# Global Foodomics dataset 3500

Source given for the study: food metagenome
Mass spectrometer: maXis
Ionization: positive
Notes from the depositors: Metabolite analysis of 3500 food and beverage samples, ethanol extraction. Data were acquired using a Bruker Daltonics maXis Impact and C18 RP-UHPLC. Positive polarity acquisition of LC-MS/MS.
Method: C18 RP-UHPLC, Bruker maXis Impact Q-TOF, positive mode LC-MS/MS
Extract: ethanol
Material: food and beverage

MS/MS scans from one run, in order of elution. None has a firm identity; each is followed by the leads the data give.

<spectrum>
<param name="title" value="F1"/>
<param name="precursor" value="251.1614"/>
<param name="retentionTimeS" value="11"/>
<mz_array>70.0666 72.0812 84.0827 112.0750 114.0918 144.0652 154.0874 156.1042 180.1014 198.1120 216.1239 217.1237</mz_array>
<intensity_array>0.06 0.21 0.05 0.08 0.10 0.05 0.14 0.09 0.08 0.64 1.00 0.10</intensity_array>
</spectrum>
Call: Ion C10H23N2O5+, likely [M+H]+ of C10H22N2O5; structure open. This scan alone may not settle the call. Confidence 0.84.
Peak formulas, by exact mass: m/z 72.0812 C4H10N+; m/z 114.0918 C6H12NO+; m/z 154.0874 C8H12NO2+ (loss of C2H11NO3); m/z 216.1239 C10H18NO4+ (loss of H2O + NH3)

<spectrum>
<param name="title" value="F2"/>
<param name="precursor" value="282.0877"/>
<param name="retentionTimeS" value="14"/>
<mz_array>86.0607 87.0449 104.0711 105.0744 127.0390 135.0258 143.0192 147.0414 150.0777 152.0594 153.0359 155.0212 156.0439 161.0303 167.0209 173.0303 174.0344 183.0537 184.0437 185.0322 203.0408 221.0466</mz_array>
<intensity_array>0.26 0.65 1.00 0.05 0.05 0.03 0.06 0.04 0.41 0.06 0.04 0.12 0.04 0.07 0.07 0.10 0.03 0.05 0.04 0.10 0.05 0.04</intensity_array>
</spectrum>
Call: By mass alone: 104.0711 C4H10NO2+, 87.0449 C4H7O2+, 86.0607 C4H8NO+.

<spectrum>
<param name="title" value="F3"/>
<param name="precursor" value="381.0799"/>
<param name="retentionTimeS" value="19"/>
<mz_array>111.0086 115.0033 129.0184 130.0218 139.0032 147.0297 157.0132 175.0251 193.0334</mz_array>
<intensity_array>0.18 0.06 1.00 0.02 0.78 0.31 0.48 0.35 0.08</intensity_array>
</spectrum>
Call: Best ion formula, uncertain: C15H18NaO10+. This scan alone may not settle the call. Confidence 0.80.
Peak formulas, by exact mass: m/z 111.0086 C5H3O3+; m/z 115.0033 C4H3O4+; m/z 129.0184 C5H5O4+; m/z 147.0297 C5H7O5+; m/z 157.0132 C6H5O5+; m/z 175.0251 C6H7O6+; m/z 193.0334 C4H10NaO7+

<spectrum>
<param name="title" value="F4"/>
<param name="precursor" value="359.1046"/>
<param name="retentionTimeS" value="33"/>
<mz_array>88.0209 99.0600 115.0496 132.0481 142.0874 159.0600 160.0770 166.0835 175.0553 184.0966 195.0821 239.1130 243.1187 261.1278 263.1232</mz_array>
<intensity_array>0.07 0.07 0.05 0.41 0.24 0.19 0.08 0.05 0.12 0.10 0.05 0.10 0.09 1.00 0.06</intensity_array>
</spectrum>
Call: [M+H]+ of C11H23N2O7PS, probably Phosphopantetheine, CC(C)(COP(=O)(O)O)C(O)C(=O)NCCC(=O)NCCS. Confidence 0.80.
Peak formulas, by exact mass: m/z 88.0209 C3H6NS+; m/z 115.0496 C4H7N2O2+; m/z 132.0481 C5H10NOS+; m/z 142.0874 C7H12NO2+; m/z 159.0600 C6H11N2OS+; m/z 160.0770 C10H10NO+; m/z 184.0966 C9H14NO3+; m/z 261.1278 C11H21N2O3S+ (loss of H3PO4)
Ranked candidates for C11H23N2O7PS [M+H]+: Phosphopantetheine, CC(C)(COP(=O)(O)O)C(O)C(=O)NCCC(=O)NCCS (80%); other (20%)

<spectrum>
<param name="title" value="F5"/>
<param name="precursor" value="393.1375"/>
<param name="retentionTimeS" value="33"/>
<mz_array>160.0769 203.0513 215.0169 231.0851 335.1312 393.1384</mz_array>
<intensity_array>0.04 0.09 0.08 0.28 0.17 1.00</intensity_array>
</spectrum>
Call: Best ion formula, uncertain: C14H26NaO11+. Confidence 0.88.
Peak formulas, by exact mass: m/z 215.0169 C6H8NaO7+; m/z 231.0851 C8H16NaO6+; m/z 335.1312 C12H24NaO9+ (loss of C2H2O2); m/z 393.1384 C14H26NaO11+ precursor
Ranked candidates for C14H26O11 [M+Na]+: COCC1(OC2OC(CO)C(O)C(O)C2O)OC(CO)C(O)C1OC (20%); CCOCC1OC(CO)(OC2OC(CO)C(O)C(O)C2O)C(O)C1O (6%); other (74%)

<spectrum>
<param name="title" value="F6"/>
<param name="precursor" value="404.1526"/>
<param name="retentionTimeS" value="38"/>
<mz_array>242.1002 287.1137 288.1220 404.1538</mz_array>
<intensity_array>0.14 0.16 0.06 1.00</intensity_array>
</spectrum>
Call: [M+Na]+ of C15H27NO10; a weak lead is CC(C)(COC1OC(CO)C(O)C(O)C1O)C(O)C(=O)NCCC(=O)O or something close to it. Confidence 0.57.
Peak formulas, by exact mass: m/z 242.1002 C9H17NNaO5+; m/z 287.1137 C13H19O7+; m/z 404.1538 C15H27NNaO10+ precursor
Ranked candidates for C15H27NO10 [M+Na]+: CC(C)(COC1OC(CO)C(O)C(O)C1O)C(O)C(=O)NCCC(=O)O (11%); CC(=O)NC1C(C)OC(CO)C(O)C1OC1OC(CO)C(O)C(O)C1O (4%); other (85%)

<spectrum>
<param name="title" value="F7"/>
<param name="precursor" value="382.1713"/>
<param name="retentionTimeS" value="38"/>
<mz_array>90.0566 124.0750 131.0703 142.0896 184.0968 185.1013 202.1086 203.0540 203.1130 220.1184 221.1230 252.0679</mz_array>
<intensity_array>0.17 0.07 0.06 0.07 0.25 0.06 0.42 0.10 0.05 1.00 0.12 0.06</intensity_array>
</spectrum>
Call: [M+H]+ of C15H27NO10; a weak lead is CC(C)(COC1OC(CO)C(O)C(O)C1O)C(O)C(=O)NCCC(=O)O or something close to it. Confidence 0.57.
Peak formulas, by exact mass: m/z 131.0703 C6H11O3+; m/z 184.0968 C9H14NO3+; m/z 202.1086 C9H16NO4+; m/z 220.1184 C9H18NO5+
Ranked candidates for C15H27NO10 [M+H]+: CC(C)(COC1OC(CO)C(O)C(O)C1O)C(O)C(=O)NCCC(=O)O (24%); other (76%)

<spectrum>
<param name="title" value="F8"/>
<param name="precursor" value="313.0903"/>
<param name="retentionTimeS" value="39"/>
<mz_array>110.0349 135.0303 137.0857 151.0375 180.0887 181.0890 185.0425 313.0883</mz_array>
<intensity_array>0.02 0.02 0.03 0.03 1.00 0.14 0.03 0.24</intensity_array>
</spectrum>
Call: Ion formula C12H18NaO8+; adduct and structure open. This scan alone may not settle the call. Much of the strong signal is not assigned to this ion.

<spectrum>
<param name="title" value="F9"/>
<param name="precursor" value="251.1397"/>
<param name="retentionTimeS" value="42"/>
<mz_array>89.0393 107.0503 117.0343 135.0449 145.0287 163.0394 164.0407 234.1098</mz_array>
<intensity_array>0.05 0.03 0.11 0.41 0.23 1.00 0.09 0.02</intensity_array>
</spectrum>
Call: [M+H]+ of C13H18N2O3, probably Caffeoyl putrescin, NCCCCNC(=O)C=Cc1ccc(O)c(O)c1. Confidence 0.88.
Peak formulas, by exact mass: m/z 89.0393 C7H5+; m/z 117.0343 C8H5O+; m/z 135.0449 C8H7O2+; m/z 163.0394 C9H7O3+ caffeoyl acylium
Ranked candidates for C13H18N2O3 [M+H]+: Caffeoyl putrescin, NCCCCNC(=O)C=Cc1ccc(O)c(O)c1 (88%); other (12%)

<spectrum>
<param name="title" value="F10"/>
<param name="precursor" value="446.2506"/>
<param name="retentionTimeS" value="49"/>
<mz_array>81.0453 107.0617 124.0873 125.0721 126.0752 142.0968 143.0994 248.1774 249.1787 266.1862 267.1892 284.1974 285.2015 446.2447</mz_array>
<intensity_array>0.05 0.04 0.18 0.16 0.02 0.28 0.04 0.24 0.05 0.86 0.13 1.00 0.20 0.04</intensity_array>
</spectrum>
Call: Ion C20H36N3O8+, likely [M+H]+ of C20H35N3O8; structure open. Confidence 0.80.
Peak formulas, by exact mass: m/z 81.0453 C4H5N2+; m/z 107.0617 C6H7N2+; m/z 124.0873 C6H10N3+; m/z 125.0721 C6H9N2O+; m/z 248.1774 C14H22N3O+; m/z 266.1862 C14H24N3O2+; m/z 284.1974 C14H26N3O3+

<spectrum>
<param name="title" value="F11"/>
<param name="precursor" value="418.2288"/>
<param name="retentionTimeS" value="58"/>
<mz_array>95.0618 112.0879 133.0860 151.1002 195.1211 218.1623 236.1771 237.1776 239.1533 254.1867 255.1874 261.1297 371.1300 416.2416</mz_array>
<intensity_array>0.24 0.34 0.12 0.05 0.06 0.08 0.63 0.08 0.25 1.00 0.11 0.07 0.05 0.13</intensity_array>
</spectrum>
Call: Best ion formula, uncertain: C16H36NO11+. This ion alone may not settle the call.

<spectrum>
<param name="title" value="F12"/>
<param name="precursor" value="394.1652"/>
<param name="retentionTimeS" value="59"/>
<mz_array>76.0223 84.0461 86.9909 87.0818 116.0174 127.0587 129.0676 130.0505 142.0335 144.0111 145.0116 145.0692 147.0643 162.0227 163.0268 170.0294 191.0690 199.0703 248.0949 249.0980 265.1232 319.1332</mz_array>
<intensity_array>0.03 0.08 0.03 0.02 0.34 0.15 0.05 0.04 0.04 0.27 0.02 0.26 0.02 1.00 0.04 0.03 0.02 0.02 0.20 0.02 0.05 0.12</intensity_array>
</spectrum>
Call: [M+H]+ of C15H27N3O7S; a weak lead is CCCC(O)CSCC(NC(=O)CCC(N)C(=O)O)C(=O)NCC(=O)O or something close to it. Confidence 0.52.
Peak formulas, by exact mass: m/z 116.0174 C4H6NOS+; m/z 127.0587 C7H11S+; m/z 144.0111 C5H6NO2S+; m/z 145.0692 C7H13OS+; m/z 162.0227 C5H8NO3S+; m/z 248.0949 C10H18NO4S+; m/z 265.1232 C10H21N2O4S+; m/z 319.1332 C13H23N2O5S+ (loss of C2H5NO2)
Ranked candidates for C15H27N3O7S [M+H]+: NC(CCC(=O)NC(CSCCCCCO)C(=O)NCC(=O)O)C(=O)O (9%); CC(C)(CCO)SCC(NC(=O)CCC(N)C(=O)O)C(=O)NCC(=O)O (9%); CCCC(O)CSCC(NC(=O)CCC(N)C(=O)O)C(=O)NCC(=O)O (5%); other (77%)

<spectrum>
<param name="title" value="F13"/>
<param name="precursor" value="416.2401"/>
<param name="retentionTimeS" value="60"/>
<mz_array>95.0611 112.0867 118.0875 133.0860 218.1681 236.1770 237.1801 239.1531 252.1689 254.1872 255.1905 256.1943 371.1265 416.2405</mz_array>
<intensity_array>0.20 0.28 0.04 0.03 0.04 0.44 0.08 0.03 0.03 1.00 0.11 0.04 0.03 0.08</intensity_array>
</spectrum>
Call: Ion C19H34N3O7+, likely [M+H]+ of C19H33N3O7; structure open. Confidence 0.81.
Peak formulas, by exact mass: m/z 95.0611 C5H7N2+; m/z 112.0867 C5H10N3+; m/z 118.0875 C5H12NO2+; m/z 236.1770 C13H22N3O+; m/z 254.1872 C13H24N3O2+; m/z 416.2405 C19H34N3O7+ precursor

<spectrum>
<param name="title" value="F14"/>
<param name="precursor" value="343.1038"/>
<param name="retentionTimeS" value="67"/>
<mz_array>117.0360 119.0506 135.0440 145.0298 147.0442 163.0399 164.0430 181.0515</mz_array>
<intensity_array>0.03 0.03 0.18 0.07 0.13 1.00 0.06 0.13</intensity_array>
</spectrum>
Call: [M+H]+ of C15H18O9; a weak lead is Caffeic acid hexoside, O=C(C=Cc1ccc(O)c(O)c1)OC1OC(CO)C(O)C(O)C1O or something close to it. Confidence 0.60.
Peak formulas, by exact mass: m/z 135.0440 C8H7O2+; m/z 145.0298 C9H5O2+; m/z 147.0442 C9H7O2+; m/z 163.0399 C9H7O3+
Ranked candidates for C15H18O9 [M+H]+: Caffeic acid hexoside, O=C(C=Cc1ccc(O)c(O)c1)OC1OC(CO)C(O)C(O)C1O (60%); Caffeic acid 3-glucoside, O=C(O)C=Cc1ccc(O)c(OC2OC(CO)C(O)C(O)C2O)c1 (4%); other (36%)

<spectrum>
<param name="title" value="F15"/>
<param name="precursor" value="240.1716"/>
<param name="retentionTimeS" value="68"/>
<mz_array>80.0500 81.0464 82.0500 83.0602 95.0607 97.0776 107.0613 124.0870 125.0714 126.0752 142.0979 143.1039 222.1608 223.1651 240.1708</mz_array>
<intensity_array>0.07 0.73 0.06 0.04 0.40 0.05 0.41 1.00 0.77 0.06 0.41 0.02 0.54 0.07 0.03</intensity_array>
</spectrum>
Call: [M+H]+ of C12H21N3O2, probably CCCCCC(=O)NC(CO)Cc1cnc[nH]1. Confidence 0.72.
Peak formulas, by exact mass: m/z 80.0500 C5H6N+; m/z 95.0607 C5H7N2+; m/z 107.0613 C6H7N2+; m/z 124.0870 C6H10N3+; m/z 125.0714 C6H9N2O+; m/z 142.0979 C6H12N3O+ (loss of C6H10O); m/z 222.1608 C12H20N3O+ (loss of H2O); m/z 240.1708 C12H22N3O2+ precursor
Ranked candidates for C12H21N3O2 [M+H]+: CCCCCC(=O)NC(CO)Cc1cnc[nH]1 (72%); other (28%)

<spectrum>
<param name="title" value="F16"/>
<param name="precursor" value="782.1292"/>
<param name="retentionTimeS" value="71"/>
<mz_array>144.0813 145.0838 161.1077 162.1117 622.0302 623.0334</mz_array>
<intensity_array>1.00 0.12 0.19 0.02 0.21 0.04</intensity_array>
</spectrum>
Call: By mass alone: 161.1077 C10H13N2+, 144.0813 C10H10N+.

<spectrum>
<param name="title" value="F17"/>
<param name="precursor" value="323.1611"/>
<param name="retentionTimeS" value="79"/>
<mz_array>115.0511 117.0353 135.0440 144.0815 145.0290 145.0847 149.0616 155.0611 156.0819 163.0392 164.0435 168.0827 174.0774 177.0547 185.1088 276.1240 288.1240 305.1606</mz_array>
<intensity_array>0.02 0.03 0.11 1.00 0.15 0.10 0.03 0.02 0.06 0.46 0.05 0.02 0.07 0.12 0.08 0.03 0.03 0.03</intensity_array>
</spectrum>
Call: Ion C16H23N2O5+, likely [M+H]+ of C16H22N2O5; structure open. This scan alone may not settle the call. Confidence 0.92.
Peak formulas, by exact mass: m/z 135.0440 C8H7O2+; m/z 144.0815 C10H10N+; m/z 145.0290 C9H5O2+; m/z 156.0819 C11H10N+; m/z 163.0392 C9H7O3+; m/z 174.0774 C7H12NO4+; m/z 177.0547 C10H9O3+; m/z 185.1088 C12H13N2+
Ranked candidates for C16H22N2O5 [M+H]+: OCC1OC(O)C(NCCc2c[nH]c3ccccc23)C(O)C1O (in silico) (8%); O=CC(NCCc1c[nH]c2ccccc12)C(O)C(O)C(O)CO (in silico) (3%); OCC1OC(NCCc2c[nH]c3ccccc23)C(O)C(O)C1O (in silico) (3%); other (86%)

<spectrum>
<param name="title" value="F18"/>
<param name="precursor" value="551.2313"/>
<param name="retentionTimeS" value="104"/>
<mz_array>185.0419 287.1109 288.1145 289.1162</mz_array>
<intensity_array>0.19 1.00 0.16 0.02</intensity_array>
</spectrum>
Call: Best ion formula, uncertain: C22H40NaO14+. Confidence 0.70.
Peak formulas, by exact mass: m/z 185.0419 C6H10NaO5+; m/z 287.1109 C11H20NaO7+

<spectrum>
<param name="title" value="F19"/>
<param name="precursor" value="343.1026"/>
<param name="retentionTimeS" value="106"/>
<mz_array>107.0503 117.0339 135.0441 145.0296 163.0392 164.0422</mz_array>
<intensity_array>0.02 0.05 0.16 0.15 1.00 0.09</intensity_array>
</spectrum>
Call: [M+H]+ of C15H18O9; a weak lead is Caffeic acid hexoside, O=C(C=Cc1ccc(O)c(O)c1)OC1OC(CO)C(O)C(O)C1O or something close to it. Class: Cinnamic acids and derivatives. Confidence 0.60.
Peak formulas, by exact mass: m/z 117.0339 C8H5O+; m/z 135.0441 C8H7O2+; m/z 145.0296 C9H5O2+; m/z 163.0392 C9H7O3+
Ranked candidates for C15H18O9 [M+H]+: Caffeic acid hexoside, O=C(C=Cc1ccc(O)c(O)c1)OC1OC(CO)C(O)C(O)C1O (60%); Caffeic acid 3-glucoside, O=C(O)C=Cc1ccc(O)c(OC2OC(CO)C(O)C(O)C2O)c1 (4%); other (36%)

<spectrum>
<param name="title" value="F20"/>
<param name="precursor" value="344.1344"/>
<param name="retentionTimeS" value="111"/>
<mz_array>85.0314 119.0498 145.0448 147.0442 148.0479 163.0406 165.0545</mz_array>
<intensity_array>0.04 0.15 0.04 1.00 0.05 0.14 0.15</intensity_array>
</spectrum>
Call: [M+NH4]+ of C15H18O8; a weak lead is Coumaroyl Hexoside, O=C(C=Cc1ccc(O)cc1)OC1OC(CO)C(O)C(O)C1O or something close to it. Confidence 0.57.
Peak formulas, by exact mass: m/z 119.0498 C8H7O+; m/z 147.0442 C9H7O2+; m/z 165.0545 C9H9O3+
Ranked candidates for C15H18O8 [M+NH4]+: Coumaroyl Hexoside, O=C(C=Cc1ccc(O)cc1)OC1OC(CO)C(O)C(O)C1O (57%); O=C(C=Cc1ccccc1O)OC1OC(CO)C(O)C(O)C1O (5%); O=C(C=Cc1ccc(O)cc1)OCC1OC(O)C(O)C(O)C1O (4%); O=C(O)C=Cc1ccc(OC2OC(CO)C(O)C(O)C2O)cc1 (4%); other (30%)

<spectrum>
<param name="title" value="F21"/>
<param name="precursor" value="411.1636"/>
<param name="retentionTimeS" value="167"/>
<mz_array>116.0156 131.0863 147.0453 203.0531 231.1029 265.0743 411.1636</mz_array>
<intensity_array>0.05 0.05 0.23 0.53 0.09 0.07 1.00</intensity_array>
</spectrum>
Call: Ion C18H28NaO9+, likely [M+Na]+ of C18H28O9; structure open. Confidence 0.85.
Peak formulas, by exact mass: m/z 131.0863 C10H11+; m/z 147.0453 C9H7O2+; m/z 203.0531 C6H12NaO6+; m/z 411.1636 C18H28NaO9+ precursor

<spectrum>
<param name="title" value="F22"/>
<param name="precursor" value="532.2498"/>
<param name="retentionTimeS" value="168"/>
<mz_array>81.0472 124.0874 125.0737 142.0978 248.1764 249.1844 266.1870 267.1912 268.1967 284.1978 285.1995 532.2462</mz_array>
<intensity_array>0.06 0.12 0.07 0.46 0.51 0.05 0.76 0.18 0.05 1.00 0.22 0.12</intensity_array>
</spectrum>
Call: Best ion formula, uncertain: C23H38N3O11+. Confidence 0.60.
Peak formulas, by exact mass: m/z 124.0874 C6H10N3+; m/z 142.0978 C6H12N3O+; m/z 248.1764 C14H22N3O+; m/z 266.1870 C14H24N3O2+; m/z 284.1978 C14H26N3O3+; m/z 532.2462 C23H38N3O11+ precursor
